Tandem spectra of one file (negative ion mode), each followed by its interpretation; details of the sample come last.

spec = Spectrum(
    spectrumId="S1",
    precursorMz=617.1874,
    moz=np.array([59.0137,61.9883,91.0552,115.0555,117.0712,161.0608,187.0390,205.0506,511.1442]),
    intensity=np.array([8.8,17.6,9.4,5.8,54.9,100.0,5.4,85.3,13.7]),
    ion=["C2H3O2-","","C7H7-","C9H7-","C9H9-","C10H9O2-","","C11H9O4-",""]
)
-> Tentative composition C30H33O14-. (p = 0.79). CE 27.5.

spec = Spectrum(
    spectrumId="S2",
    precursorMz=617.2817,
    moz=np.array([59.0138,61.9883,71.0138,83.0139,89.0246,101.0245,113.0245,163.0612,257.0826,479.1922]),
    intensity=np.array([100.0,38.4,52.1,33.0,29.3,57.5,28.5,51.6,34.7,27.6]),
    ion=["C2H3O2-","","C3H3O2-","C4H3O2-","C3H5O3-","C4H5O3-","C5H5O3-","C6H11O5-","C15H13O4-",""]
)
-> Tentative composition C29H45O14-. (p = 0.77). CE 27.5.

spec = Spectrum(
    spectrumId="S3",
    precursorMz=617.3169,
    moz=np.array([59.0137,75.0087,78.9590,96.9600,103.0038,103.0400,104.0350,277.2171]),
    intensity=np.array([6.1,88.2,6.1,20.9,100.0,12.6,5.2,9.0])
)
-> Ranked ion formulas (unconfirmed): C35H45N4O4S- 0.18. Small ions: 103.0400 C4H7O3-, 103.0038 C3H3O4-, 75.0087 C2H3O3-, 59.0137 C2H3O2-. CE 27.5.

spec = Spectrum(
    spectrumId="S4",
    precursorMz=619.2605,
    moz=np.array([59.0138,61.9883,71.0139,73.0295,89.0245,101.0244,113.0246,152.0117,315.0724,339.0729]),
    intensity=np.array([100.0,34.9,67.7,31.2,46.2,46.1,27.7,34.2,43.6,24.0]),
    ion=["C2H3O2-","","C3H3O2-","C3H5O2-","C3H5O3-","C4H5O3-","C5H5O3-","C7H4O4-•","C13H15O9-","C15H15O9-"]
)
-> Tentative composition C28H43O15-. (p = 0.83). CE 27.5.

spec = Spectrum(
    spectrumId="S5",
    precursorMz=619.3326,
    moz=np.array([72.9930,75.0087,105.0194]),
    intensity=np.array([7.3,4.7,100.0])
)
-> Ranked ion formulas (unconfirmed): C35H47N4O4S- 0.24. Small ions: 105.0194 C3H5O4-, 72.9930 C2HO3-. CE 27.5.

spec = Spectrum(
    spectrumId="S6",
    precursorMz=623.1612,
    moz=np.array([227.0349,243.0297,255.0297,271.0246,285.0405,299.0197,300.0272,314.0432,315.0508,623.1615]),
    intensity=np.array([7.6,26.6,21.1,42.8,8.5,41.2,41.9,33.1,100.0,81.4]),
    ion=["C13H7O4-","C13H7O5-","","","C15H9O6-","","","C16H10O7-•","","C28H31O16- precursor"]
)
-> Composition C28H31O16-; not identified further. Likely class: Flavonoids. (p = 1.00). CE 27.5.

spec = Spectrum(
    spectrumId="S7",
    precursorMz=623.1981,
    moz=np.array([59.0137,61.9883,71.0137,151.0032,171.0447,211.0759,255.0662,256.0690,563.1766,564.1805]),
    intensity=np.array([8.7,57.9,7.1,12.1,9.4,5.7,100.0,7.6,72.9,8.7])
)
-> Composition C29H35O15-; not identified further. CE 27.5.

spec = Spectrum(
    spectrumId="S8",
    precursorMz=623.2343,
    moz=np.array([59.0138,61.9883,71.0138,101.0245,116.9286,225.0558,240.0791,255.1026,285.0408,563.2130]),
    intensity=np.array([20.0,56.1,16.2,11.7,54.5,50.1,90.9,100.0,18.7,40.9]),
    ion=["C2H3O2-","","C3H3O2-","C4H5O3-","","C14H9O3-","C15H12O3-•","C16H15O3-","C15H9O6-",""]
)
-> Tentative composition C30H39O14-. (p = 0.84). CE 27.5.

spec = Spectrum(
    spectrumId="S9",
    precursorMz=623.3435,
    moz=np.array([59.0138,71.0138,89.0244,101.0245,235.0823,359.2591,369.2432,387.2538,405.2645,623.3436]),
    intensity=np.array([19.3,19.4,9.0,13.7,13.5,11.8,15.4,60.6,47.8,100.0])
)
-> Small ions: 101.0245 C4H5O3-, 89.0244 C3H5O3-, 71.0138 C3H3O2-, 59.0138 C2H3O2-. CE 27.5.

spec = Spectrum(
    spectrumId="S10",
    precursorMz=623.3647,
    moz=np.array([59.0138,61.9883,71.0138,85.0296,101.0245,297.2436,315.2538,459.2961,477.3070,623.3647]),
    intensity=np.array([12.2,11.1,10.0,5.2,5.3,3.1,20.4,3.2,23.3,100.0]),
    ion=["C2H3O2-","","C3H3O2-","C4H5O2-","C4H5O3-","C18H33O3-","","C24H43O8-","C24H45O9-","C30H55O13- precursor"]
)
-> Tentative composition C30H55O13-. (p = 0.89). CE 27.5.

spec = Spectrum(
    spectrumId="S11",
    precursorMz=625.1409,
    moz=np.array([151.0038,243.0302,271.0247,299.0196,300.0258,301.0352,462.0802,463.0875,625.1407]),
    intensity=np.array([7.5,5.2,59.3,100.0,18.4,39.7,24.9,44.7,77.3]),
    ion=["","C13H7O5-","","","","C15H9O7-","C21H18O12-•","","C27H29O17- precursor"]
)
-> Tentatively q-Gal-glu, O=c1c(OC2OC(CO)C(O)C(O)C2O)c(-c2ccc(O)c(O)c2)oc2cc(OC3OC(CO)C(O)C(O)C3O)cc(O)c12 or a related isomer (C27H30O17, [M-H]-). Likely class: Flavonoids. (p = 0.65). CE 27.5.
Chance of each structure for C27H30O17 [M-H]-: 0.65 q-Gal-glu, O=c1c(OC2OC(CO)C(O)C(O)C2O)c(-c2ccc(O)c(O)c2)oc2cc(OC3OC(CO)C(O)C(O)C3O)cc(O)c12; 0.04 COC1OC(Oc2cc(O)c3c(=O)c(OC4OC(CO)C(O)C(O)C4O)c(-c4ccc(O)c(O)c4)oc3c2)C(O)C(O)C1O; 0.31 something else

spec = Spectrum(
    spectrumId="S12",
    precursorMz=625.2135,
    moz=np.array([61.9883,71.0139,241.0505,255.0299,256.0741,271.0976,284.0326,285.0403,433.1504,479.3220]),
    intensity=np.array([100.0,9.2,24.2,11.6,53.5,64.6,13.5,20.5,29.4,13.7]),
    ion=["","C3H3O2-","C14H9O4-","","C15H12O4-•","C16H15O4-","C15H8O6-•","C15H9O6-","C22H25O9-",""]
)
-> Tentative composition C29H37O15-. (p = 0.83). CE 27.5.

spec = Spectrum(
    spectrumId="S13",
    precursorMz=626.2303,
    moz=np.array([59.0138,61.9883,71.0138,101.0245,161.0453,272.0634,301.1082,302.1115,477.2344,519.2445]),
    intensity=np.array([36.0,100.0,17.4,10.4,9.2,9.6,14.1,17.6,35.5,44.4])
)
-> Ranked ion formulas (unconfirmed): C38H32N3O6- 0.33. Small ions: 101.0245 C4H5O3-, 71.0138 C3H3O2-, 59.0138 C2H3O2-. CE 27.5.

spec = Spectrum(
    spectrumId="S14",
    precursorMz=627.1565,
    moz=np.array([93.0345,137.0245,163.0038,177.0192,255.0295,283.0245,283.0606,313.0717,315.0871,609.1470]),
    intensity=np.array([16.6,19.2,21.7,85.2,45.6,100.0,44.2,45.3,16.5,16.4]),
    ion=["C6H5O-","C7H5O3-","","C9H5O4-","","","","C17H13O6-","","C27H29O16- (H2O lost)"]
)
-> C27H31O17-; most likely C27H32O17 as [M-H]-. No structure assigned. (p = 0.94). CE 27.5.

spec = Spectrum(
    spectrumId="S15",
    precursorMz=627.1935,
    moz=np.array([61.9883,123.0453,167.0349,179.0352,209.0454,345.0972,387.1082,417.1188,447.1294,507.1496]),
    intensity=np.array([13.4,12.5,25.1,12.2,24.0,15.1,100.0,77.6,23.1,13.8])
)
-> Composition C28H35O16-; not identified further. CE 27.5.

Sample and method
Source given for the study: Arundina graminifolia
Mass spectrometer: Q Exactive
Project: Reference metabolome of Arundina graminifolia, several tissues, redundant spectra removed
